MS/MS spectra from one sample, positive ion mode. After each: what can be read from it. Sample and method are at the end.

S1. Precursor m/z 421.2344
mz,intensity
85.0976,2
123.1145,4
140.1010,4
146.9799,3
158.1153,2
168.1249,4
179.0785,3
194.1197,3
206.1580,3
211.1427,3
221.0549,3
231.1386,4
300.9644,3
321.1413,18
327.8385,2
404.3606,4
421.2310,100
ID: Likely Tri(butoxyethyl)phosphate, CCCCOCCOP(=O)(OCCOCCCC)OCCOCCCC (C18H39O7P, [M+Na]+). Retention 8.3 min.

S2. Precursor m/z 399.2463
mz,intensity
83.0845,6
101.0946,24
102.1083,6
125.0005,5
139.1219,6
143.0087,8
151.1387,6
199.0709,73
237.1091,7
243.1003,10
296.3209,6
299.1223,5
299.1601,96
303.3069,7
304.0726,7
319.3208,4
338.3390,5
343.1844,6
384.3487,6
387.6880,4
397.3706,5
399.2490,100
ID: Fragments with one fitting formula: 139.1219 C8H15N2+, 83.0845 C6H11+. Candidate ion formulas, none certain: C19H32N6NaO2+ 0.29. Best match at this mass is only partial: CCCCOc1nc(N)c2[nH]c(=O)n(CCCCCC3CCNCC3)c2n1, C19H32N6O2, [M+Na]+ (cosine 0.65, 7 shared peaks). Retention 8.4 min.

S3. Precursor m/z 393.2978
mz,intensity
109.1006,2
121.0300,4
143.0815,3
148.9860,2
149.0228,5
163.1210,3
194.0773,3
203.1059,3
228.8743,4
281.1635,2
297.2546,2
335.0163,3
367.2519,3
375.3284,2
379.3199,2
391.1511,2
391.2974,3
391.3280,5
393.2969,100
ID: Tentative composition C24H41O4+. A better scan would help confirm this. Retention 8.4 min.

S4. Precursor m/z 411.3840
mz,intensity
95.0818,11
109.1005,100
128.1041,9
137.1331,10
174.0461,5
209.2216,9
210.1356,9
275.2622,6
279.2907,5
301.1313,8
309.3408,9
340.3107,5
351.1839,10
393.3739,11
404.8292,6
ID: Tentative composition C26H51O3+. Confidence 0.79. Retention 8.4 min.
Ranked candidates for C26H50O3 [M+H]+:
octyl (Z,12R)-12-hydroxyoctadec-9-enoate, CCCCCCCCOC(=O)CCCCCCCC=CCC(O)CCCCCC (0.05)
3-hydroxy-oxacycloheptacosan-2-one, O=C1OCCCCCCCCCCCCCCCCCCCCCCCCC1O (0.04)
6-(oxiran-2-yl)hexyl octadecanoate, CCCCCCCCCCCCCCCCCC(=O)OCCCCCCC1CO1 (0.03)
not listed (0.88)
Fragment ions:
109.1005: C8H13+

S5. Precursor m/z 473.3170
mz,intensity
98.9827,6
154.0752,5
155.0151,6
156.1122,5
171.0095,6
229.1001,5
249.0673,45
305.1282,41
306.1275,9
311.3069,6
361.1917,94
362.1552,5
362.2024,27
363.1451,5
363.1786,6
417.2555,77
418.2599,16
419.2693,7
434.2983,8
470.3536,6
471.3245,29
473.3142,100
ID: C29H46O3P+; most likely C29H45O3P as [M+H]+. No structure assigned. Class: Benzene and substituted derivatives. Confidence 0.89. Retention 8.4 min.
Ranked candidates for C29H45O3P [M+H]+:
CC(C)(C)c1ccc(OP(C)(=O)Oc2ccc(C(C)(C)C)cc2C(C)(C)C)c(C(C)(C)C)c1 (0.25)
bis(2,4-ditert-butylphenyl) methyl phosphite, COP(Oc1ccc(C(C)(C)C)cc1C(C)(C)C)Oc1ccc(C(C)(C)C)cc1C(C)(C)C (0.14)
Cc1cc(C(C)(C)C)c(OP(O)Oc2ccc(C(C)(C)C)cc2C(C)(C)C)c(C(C)(C)C)c1 (0.11)
not listed (0.50)
Fragment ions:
229.1001: C18H13+
305.1282: C17H22O3P+
361.1917: C21H30O3P+
417.2555: C25H38O3P+ (C4H8 lost)
419.2693: C25H40O3P+ (C4H6 lost)
473.3142: precursor

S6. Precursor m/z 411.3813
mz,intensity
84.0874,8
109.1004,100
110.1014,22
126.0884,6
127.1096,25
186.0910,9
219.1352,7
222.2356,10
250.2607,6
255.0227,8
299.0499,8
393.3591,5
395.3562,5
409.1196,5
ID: C26H51O3+; most likely C26H50O3 as [M+H]+. No structure assigned. A better scan would help confirm this. Confidence 0.75. Retention 8.4 min.
Fragment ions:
109.1004: C8H13+

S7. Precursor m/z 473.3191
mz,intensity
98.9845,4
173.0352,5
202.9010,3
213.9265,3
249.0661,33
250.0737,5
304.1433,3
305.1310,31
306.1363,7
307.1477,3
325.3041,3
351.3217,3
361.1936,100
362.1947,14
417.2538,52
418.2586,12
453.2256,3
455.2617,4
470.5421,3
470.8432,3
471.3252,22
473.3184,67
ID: Tentative composition C29H46O3P+. A better scan would help confirm this. Retention 8.4 min.

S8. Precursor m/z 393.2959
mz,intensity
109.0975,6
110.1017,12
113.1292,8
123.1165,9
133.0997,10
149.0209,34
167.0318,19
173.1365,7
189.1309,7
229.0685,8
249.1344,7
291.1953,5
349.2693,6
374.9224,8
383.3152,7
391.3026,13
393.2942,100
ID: Tentative composition C22H42NaO4+. A better scan would help confirm this. Retention 8.4 min.

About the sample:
Organism: Homo sapiens
MS platform: maXis impact HD
Extract: 90% ethanol-water
Method: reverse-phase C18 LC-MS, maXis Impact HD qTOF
Material: stool (fecal swab)
Project: American Gut Phase 1 - Metabolomics
